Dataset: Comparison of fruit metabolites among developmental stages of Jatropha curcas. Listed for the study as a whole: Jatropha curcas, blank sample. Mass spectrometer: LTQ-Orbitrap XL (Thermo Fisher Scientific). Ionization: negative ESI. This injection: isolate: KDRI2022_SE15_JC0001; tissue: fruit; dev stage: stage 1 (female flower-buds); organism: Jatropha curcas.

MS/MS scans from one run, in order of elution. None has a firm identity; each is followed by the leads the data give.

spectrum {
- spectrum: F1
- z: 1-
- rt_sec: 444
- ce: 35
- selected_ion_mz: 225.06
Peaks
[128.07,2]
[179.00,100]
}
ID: Tentative composition C7H13O8-. A better scan would help confirm this.

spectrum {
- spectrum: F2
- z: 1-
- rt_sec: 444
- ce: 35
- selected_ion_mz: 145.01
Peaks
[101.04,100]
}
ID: Tentative composition C5H5O5-. A better scan would help confirm this.

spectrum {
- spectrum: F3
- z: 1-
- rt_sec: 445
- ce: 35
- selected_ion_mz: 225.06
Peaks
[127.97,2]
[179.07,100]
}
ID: Tentative composition C7H13O8-. A better scan would help confirm this.

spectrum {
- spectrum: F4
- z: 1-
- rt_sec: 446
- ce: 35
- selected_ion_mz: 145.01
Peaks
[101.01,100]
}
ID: Tentative composition C5H5O5-. A better scan would help confirm this.

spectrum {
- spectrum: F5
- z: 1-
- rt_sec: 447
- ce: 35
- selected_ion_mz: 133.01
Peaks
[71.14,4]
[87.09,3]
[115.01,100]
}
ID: C4H5O5-; most likely C4H6O5 as [M-H]-. No structure assigned.

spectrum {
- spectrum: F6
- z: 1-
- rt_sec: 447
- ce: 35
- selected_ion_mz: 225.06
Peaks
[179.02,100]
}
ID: Tentative composition C7H13O8-. A better scan would help confirm this.

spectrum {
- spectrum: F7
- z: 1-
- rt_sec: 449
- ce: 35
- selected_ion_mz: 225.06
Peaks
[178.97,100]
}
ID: Tentative composition C7H13O8-. A better scan would help confirm this.

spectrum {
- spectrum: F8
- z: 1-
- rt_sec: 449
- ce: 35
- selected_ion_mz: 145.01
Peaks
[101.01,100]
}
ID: Tentative composition C5H5O5-. A better scan would help confirm this.

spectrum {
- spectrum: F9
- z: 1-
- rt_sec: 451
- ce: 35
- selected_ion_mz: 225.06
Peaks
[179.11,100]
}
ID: Tentative composition C7H13O8-. A better scan would help confirm this.

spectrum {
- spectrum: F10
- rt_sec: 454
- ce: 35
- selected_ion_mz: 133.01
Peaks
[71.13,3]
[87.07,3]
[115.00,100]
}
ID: C4H5O5-; most likely C4H6O5 as [M-H]-. No structure assigned.

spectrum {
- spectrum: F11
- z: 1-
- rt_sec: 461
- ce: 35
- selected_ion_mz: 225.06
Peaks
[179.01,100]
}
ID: Tentative composition C7H13O8-. This ion alone may not settle the call.

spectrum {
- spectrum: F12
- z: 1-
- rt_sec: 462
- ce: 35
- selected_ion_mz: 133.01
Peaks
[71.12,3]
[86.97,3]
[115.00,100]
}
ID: Ion formula C4H5O5-; adduct and structure open. A better scan would help confirm this.

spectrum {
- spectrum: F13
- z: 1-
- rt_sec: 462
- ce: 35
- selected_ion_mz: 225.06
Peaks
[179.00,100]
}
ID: Ion formula C7H13O8-; adduct and structure open. This ion alone may not settle the call.

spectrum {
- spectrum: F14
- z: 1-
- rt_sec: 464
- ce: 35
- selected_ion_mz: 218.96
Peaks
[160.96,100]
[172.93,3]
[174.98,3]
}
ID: Reads as inorganic or metal-containing ion.

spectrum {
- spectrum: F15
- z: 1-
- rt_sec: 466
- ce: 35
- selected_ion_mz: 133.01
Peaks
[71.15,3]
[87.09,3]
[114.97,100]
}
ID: Tentative composition C4H5O5-.

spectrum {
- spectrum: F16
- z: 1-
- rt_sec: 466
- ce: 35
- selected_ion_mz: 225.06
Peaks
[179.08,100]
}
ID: Tentative composition C7H13O8-. This ion alone may not settle the call.

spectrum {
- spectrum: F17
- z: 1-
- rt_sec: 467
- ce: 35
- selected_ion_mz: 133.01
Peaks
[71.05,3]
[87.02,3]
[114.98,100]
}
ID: Tentative composition C4H5O5-. A better scan would help confirm this.

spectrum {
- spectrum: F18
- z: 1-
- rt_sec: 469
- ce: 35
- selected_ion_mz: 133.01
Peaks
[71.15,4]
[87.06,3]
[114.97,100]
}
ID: Tentative composition C4H5O5-. A better scan would help confirm this.

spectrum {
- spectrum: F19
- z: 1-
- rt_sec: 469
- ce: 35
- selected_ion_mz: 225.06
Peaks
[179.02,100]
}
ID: Tentative composition C7H13O8-. This ion alone may not settle the call.

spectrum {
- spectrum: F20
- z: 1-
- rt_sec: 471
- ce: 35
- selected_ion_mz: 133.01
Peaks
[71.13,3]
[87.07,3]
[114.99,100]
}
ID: Tentative composition C4H5O5-. A better scan would help confirm this.

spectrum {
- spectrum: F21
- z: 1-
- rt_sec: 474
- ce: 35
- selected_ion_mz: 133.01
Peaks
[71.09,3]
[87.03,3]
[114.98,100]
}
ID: Reads as inorganic or metal-containing ion.

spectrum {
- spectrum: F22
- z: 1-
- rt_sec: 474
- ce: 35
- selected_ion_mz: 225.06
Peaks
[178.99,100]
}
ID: Tentative composition C7H13O8-. This ion alone may not settle the call.

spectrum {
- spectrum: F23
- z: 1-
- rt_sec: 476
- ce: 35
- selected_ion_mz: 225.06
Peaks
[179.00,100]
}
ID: Tentative composition C7H13O8-. This ion alone may not settle the call.

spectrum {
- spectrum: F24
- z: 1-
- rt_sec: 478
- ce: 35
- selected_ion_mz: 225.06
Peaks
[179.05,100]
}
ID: Tentative composition C7H13O8-. This ion alone may not settle the call.

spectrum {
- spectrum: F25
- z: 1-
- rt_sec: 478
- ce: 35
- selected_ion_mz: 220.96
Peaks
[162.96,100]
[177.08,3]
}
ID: Ion formula C8H5Cl2O3-; adduct and structure open. What was isolated is the M+2 isotope of that ion.
